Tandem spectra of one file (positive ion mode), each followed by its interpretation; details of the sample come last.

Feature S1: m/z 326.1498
strong (>30%): 281.1281 218.0926 [C11H12N3O2+] 266.1294 [C16H16N3O+] 235.0952 [C11H13N3O3+•] 326.1497 [precursor] 130.0653 [C9H8N+] 204.0771 [C10H10N3O2+] 294.1237 [C17H16N3O2+] 91.0547 [C7H7+]
medium (5-30%): 266.1046 120.0445 [C7H6NO+] 175.0739 [C9H9N3O+•] 188.0577 189.0661 [C10H9N2O2+] 265.0977 [C16H13N2O2+] 118.0654 [C8H8N+] 191.0822 [C10H11N2O2+] 70.0660 [C4H8N+] 89.0603 176.0581 133.0863 277.0978 [C17H13N2O2+]
Best ion formula, uncertain: C18H20N3O3+. A better scan would help confirm this. Observed at 139 s.

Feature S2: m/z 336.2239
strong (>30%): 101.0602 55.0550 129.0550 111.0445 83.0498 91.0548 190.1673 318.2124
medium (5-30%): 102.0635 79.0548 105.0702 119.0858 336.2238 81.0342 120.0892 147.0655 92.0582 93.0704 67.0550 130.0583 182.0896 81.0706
Ion formula C20H31O4+; adduct and structure open. The selected precursor is its M+1 isotope peak. Observed at 151 s.

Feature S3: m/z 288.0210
strong (>30%): 157.0151 156.0115 [C6H6NO2S+] 109.0481 288.0205 [precursor] 108.0448 [C6H6NO+]
medium (5-30%): 92.0500 [C6H6N+] 93.0533 68.0502 [C4H6N+] 159.0104 [C4H5N3O2S+•] 65.0393 [C5H5+] 158.0070 111.0637 110.0604 [C6H8NO+] 66.0427 186.1127 69.0535 132.0139
weak (<5%): 133.0181
Ion formula C10H11ClN3O3S+; adduct and structure open. Observed at 142 s.

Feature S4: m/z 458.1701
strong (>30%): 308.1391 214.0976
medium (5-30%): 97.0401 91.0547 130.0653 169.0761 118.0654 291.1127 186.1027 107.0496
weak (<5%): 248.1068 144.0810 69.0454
Best ion formula, uncertain: C26H24N3O5+. Observed at 149 s.

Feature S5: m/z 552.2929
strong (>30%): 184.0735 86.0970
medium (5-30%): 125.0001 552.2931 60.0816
Small ions: 86.0970 C5H12N+, 60.0816 C3H10N+. Tentative formulas, best first: C25H47NO10P+ (96% of fragment height). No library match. Observed at 151 s.

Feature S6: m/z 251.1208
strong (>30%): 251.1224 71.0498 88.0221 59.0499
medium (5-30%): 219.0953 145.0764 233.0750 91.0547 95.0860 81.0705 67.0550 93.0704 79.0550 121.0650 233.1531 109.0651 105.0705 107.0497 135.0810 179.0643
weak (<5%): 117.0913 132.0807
Precursor loses CH4O to 219.0953. Tentative formulas, best first: C13H19N2OS+ (88% of fragment height). Top candidate: [M+H]+ of C13H18N2OS. Under C13H19N2OS+: assigned ions: 219.0953 C12H15N2S+, 179.0643 C9H11N2S+, 145.0764 C9H9N2+, 135.0810 C9H11O+, 132.0807 C9H10N+, 121.0650 C8H9O+, 109.0651 C7H9O+, 107.0497 C7H7O+, 105.0705 C8H9+, 95.0860 C7H11+, 93.0704 C7H9+, 91.0547 C7H7+, 88.0221 C3H6NS+, 81.0705 C6H9+, 79.0550 C6H7+, 71.0498 C4H7O+, 67.0550 C5H7+, 59.0499 C3H7O+. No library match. Observed at 145 s.

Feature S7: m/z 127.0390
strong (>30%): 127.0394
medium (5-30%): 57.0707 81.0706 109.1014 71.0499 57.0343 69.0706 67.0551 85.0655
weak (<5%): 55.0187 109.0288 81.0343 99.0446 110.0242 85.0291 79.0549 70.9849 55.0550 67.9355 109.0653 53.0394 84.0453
Ion formula C6H7O3+; adduct and structure open. Observed at 146 s.

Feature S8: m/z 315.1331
strong (>30%): 227.1179 [C14H15N2O+] 255.1127 [C15H15N2O2+] 297.1232 [C17H17N2O3+] 287.1389 [C16H19N2O3+] 315.1337 [precursor] 269.1283 [C16H17N2O2+]
medium (5-30%): 163.0727 [C5H11N2O4+] 199.1235 [C13H15N2+] 212.0943 [C13H12N2O+•] 253.1332 134.0601 [C8H8NO+] 210.0910 184.0994 211.0866 [C13H11N2O+] 182.0962 [C13H12N+] 177.0884 [C6H13N2O4+] 256.1210
weak (<5%): 225.1011 239.1250 152.0707 [C8H10NO2+] 241.1336 [C15H17N2O+] 240.0893
[M+H]+ of C17H18N2O4; a weak lead is C=CC1=C(C)C(=O)NC1=Cc1[nH]c(C=O)c(CCC(=O)O)c1C or something close to it. Likely class: Tetrapyrroles and derivatives. Observed at 150 s.
Possible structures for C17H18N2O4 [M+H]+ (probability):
- C=CC1=C(C)C(=O)NC1=Cc1[nH]c(C=O)c(CCC(=O)O)c1C (41%)
- C=CC1=C(C)C(=Cc2[nH]c(C=O)c(CCC(=O)O)c2C)NC1=O (23%)
- something else (36%)

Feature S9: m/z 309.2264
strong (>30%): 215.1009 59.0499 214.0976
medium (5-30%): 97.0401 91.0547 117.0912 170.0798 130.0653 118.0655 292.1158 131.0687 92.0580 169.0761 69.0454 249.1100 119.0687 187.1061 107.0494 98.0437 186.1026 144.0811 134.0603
Best ion formula, uncertain: C15H33O6+. Observed at 148 s.

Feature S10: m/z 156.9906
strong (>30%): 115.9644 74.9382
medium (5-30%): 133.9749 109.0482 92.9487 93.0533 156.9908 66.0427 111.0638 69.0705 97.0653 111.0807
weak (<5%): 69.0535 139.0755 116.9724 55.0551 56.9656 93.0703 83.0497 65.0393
Likely inorganic or metal-containing ion. Observed at 144 s.

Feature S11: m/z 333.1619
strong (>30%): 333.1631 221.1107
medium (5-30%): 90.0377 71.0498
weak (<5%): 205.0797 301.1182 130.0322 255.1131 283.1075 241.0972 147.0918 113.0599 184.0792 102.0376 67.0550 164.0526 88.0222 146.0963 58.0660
Tentative formulas, best first: C18H25N2O2S+ (87% of fragment height). Top candidate: [M+H]+ of C18H24N2O2S. Under C18H25N2O2S+: fragments: 255.1131 C15H15N2O2+, 241.0972 C14H13N2O2+, 221.1107 C12H17N2S+, 205.0797 C11H13N2S+, 147.0918 C9H11N2+, 130.0322 C5H8NOS+, 113.0599 C6H9O2+, 90.0377 C3H8NS+, 71.0498 C4H7O+. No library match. Observed at 149 s.

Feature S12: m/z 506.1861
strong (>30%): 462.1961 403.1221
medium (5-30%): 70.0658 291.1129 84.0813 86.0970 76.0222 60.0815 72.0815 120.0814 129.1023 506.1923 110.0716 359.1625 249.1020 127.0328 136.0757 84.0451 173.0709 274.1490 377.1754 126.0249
Small ions: 120.0814 C8H10N+, 110.0716 C5H8N3+, 86.0970 C5H12N+, 84.0813 C5H10N+, 84.0451 C4H6NO+, 72.0815 C4H10N+, 70.0658 C4H8N+, 60.0815 C3H10N+. Formula: undetermined. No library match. Observed at 140 s.

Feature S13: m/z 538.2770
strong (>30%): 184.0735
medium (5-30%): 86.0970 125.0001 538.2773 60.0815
Small ions: 86.0970 C5H12N+, 60.0815 C3H10N+. Tentative formulas, best first: C24H45NO10P+ (100% of fragment height); C29H41NNaO7+ (100% of fragment height). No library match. Observed at 148 s.

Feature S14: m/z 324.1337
strong (>30%): 233.0795 [C11H11N3O3+•] 292.1079 [C17H14N3O2+] 120.0447 [C7H6NO+]
medium (5-30%): 190.0613 [C9H8N3O2+] 324.1341 [precursor] 218.0562 [C10H8N3O3+] 147.0554 [C8H7N2O+] 118.0654 [C8H8N+] 91.0547 [C7H7+] 145.0761 [C9H9N2+] 107.0495 [C7H7O+] 281.1286 [C17H17N2O2+] 264.1134 [C16H14N3O+] 218.0911 113.0600 [C6H9O2+] 214.0613 [C11H8N3O2+] 212.0817 [C12H10N3O+] 205.0846 219.0768 [C11H11N2O3+] 130.0653 [C9H8N+] 222.0914 [C15H12NO+]
weak (<5%): 279.1130 [C17H15N2O2+]
Ion formula C18H18N3O3+; adduct and structure open. A better scan would help confirm this. Observed at 145 s.

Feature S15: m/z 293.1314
strong (>30%): 293.1319 [precursor] 144.0480 [C6H10NOS+] 221.1108 [C12H17N2S+]
medium (5-30%): 90.0378 [C3H8NS+] 275.1210 116.0532 [C5H10NS+]
weak (<5%): 137.0460 110.0603 [C6H8NO+] 147.0917 [C9H11N2+] 75.0270 [C3H7S+] 164.0529 205.0797 56.0503
Best ion formula, uncertain: C15H21N2O2S+. Observed at 142 s.

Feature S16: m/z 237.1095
strong (>30%): 193.1201 [C10H18NaO2+]
medium (5-30%): 237.1086 [precursor] 91.0546 [C7H7+] 81.0705 [C6H9+] 103.0329 179.1062 213.9408 107.0859 [C8H11+] 67.0548 [C5H7+] 105.0703 [C8H9+] 117.0704 [C9H9+] 69.0704 [C5H9+] 71.0465 95.0860 [C7H11+] 109.0654 [C7H9O+] 149.0964 [C10H13O+] 219.2109 131.0854 [C10H11+] 79.0549 [C6H7+] 159.1170 119.0855 [C9H11+] 173.0968
Best ion formula, uncertain: C11H18NaO4+. Observed at 147 s.

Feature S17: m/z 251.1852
strong (>30%): 59.0499 [C3H7O+] 71.0498 [C4H7O+] 88.0221 219.0952
medium (5-30%): 117.0913 [C6H13O2+] 132.0809
weak (<5%): 57.0343 [C3H5O+] 195.0952 91.0548
Ion C12H27O5+, likely [M+H]+ of C12H26O5; structure open. Likely class: Organooxygen compounds. Observed at 143 s.
Possible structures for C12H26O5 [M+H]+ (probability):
- Tetrapropylene glycol, CC(O)COC(C)COC(C)COC(C)CO (32%)
- CC(O)COC(C)COCC(C)OCC(C)O (6%)
- CC(O)COCC(C)OC(C)COCC(C)O (5%)
- 3-[3-[3-(3-hydroxypropoxy)propoxy]propoxy]propan-1-ol, OCCCOCCCOCCCOCCCO (4%)
- 1-[2-[2-(2-hydroxypropoxy)propoxy]propoxy]propan-2-ol, CC(O)COCC(C)OCC(C)OCC(C)O (3%)
- something else (50%)

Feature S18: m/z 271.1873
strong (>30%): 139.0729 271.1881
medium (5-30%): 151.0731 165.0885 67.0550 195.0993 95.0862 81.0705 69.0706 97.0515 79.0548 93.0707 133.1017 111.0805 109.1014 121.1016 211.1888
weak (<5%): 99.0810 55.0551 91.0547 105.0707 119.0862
Small ions: 69.0706 C5H9+, 67.0550 C5H7+. Formula: undetermined. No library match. Observed at 146 s.

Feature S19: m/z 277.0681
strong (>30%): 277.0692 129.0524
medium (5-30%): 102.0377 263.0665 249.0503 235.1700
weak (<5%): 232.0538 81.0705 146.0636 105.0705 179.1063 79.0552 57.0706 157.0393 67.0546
Small ions: 105.0705 C8H9+, 81.0705 C6H9+, 79.0552 C6H7+, 67.0546 C5H7+, 57.0706 C4H9+. Formula: undetermined. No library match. Observed at 141 s.

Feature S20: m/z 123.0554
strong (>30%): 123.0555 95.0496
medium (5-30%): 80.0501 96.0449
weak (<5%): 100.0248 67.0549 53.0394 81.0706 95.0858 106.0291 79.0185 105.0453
Ion formula C6H7N2O+; adduct and structure open. Observed at 141 s.

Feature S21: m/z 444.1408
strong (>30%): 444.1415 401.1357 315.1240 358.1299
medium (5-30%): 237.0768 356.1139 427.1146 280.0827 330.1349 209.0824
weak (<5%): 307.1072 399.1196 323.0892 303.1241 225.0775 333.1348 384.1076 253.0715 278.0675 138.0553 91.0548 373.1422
Likely metal adduct ion. Observed at 148 s.

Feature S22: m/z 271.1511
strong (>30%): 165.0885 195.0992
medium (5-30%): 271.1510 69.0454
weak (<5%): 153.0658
Small ions: 69.0454 C3H5N2+. Tentative formulas, best first: C10H19N6O3+ (100% of fragment height). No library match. Observed at 141 s.

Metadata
Species: Mus musculus
Acquired on: Q Exactive Plus
Material: lung tissue
Extract: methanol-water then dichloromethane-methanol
Treatment: influenza A virus infection
Method: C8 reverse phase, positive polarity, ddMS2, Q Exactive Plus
Health: influenza
Latitude and longitude as deposited: 35.19 N, 97.44 W
Dataset: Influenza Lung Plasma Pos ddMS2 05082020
